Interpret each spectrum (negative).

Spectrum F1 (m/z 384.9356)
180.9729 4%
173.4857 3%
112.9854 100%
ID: Likely salt cluster ion: C6O6F9Na2-. Confidence 0.96. Retention 922 s. Collision energy 30.

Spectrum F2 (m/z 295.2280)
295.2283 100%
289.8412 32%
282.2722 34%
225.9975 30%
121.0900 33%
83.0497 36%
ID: Ion formula probably C18H31O3-. Retention 910 s. Collision energy 30.

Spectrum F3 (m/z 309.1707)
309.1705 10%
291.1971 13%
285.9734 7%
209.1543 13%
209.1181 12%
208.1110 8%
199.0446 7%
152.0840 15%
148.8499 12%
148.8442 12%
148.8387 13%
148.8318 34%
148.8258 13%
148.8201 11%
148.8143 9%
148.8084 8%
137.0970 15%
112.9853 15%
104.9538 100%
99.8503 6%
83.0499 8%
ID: Ion formula probably C17H25O5-. This spectrum alone may not be enough to confirm it. Much of the strong signal is not assigned to this ion. The spectrum may be mixed. Retention 937 s. Collision energy 30.

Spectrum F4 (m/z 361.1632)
359.3630 9%
337.2372 12%
300.3599 13%
293.1777 10%
236.1053 100% = C13H16O4-•
221.1545 78% = C14H21O2-
220.1467 13% = C14H20O2-•
135.1225 9%
89.0242 14% = C3H5O3-
87.1073 9%
ID: [M-H+HCOONa]- of C17H26O4; best candidate, uncertain: CC(C)(C)C1=CC(O)(CCC(=O)O)C=C(C(C)(C)C)C1=O. This ion alone may not settle the call. Confidence 0.60. Retention 933 s. Collision energy 30.

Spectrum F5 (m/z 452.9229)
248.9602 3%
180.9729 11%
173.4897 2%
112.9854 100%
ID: Likely salt cluster ion: C7H7O14Na6-. Confidence 0.96. Retention 944 s. Collision energy 30.

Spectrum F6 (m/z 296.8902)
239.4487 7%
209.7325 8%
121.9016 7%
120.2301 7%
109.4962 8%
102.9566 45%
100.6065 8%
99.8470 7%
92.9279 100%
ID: Likely salt cluster ion: C3H3O6Cl2Na4-. A better scan would help confirm this. Confidence 0.92. The spectrum may be mixed. Retention 939 s. Collision energy 30.

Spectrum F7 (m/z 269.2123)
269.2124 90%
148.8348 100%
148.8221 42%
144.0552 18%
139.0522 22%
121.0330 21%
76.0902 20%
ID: Ion formula probably C16H29O3-. A better scan would help confirm this. Much of the strong signal is not assigned to this ion. Retention 936 s. Collision energy 30.

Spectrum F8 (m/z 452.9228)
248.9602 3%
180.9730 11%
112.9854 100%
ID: Likely salt cluster ion: C7H7O14Na6-. Confidence 0.96. Retention 936 s. Collision energy 30.

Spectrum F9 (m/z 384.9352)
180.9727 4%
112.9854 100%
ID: Likely salt cluster ion: C6O6F9Na2-. Confidence 0.96. Retention 931 s. Collision energy 30.

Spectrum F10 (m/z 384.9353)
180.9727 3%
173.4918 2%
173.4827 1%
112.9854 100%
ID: Likely salt cluster ion: C6O6F9Na2-. Confidence 0.96. Retention 936 s. Collision energy 30.

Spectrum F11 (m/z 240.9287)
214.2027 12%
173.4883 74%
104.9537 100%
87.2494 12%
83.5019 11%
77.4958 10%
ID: Reads as inorganic or metal-containing ion. A better scan would help confirm this. Confidence 0.78. Retention 943 s. Collision energy 30.

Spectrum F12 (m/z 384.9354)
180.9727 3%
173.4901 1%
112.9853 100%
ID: Likely salt cluster ion: C6O6F9Na2-. Confidence 0.96. Retention 944 s. Collision energy 30.

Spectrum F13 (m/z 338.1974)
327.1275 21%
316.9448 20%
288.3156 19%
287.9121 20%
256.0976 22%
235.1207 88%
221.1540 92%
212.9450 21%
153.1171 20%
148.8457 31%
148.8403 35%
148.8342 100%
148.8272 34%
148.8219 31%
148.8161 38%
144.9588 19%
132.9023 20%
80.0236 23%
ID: Ion formula probably C18H28NO5-. A better scan would help confirm this. Much of the strong signal is not assigned to this ion. Retention 940 s. Collision energy 30.

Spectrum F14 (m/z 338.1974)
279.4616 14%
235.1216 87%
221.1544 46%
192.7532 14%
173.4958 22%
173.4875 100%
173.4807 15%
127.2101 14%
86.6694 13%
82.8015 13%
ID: Ion formula probably C18H28NO5-. A better scan would help confirm this. Much of the strong signal is not assigned to this ion. Retention 946 s. Collision energy 30.

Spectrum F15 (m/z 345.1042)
289.2094 9%
274.0041 9%
249.0100 8% = C4H9O12-
239.0413 100% = C7H11O9-
211.7895 9%
196.9941 61% = C4H5O9-
105.8894 7%
88.1191 8%
ID: Ion formula probably C11H21O12-. This ion alone may not settle the call. Confidence 0.70. Retention 936 s. Collision energy 30.

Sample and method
Organism: Helicoverpa armigera
Mass spectrometer: Thermo Fusion Tribrid Orbitrap
Material: whole larvae
Time: late response (48 h)
Method: negative mode
Medium: artificial diet
Treatment: artificial diet (control)
This injection: sample source: Late
Project: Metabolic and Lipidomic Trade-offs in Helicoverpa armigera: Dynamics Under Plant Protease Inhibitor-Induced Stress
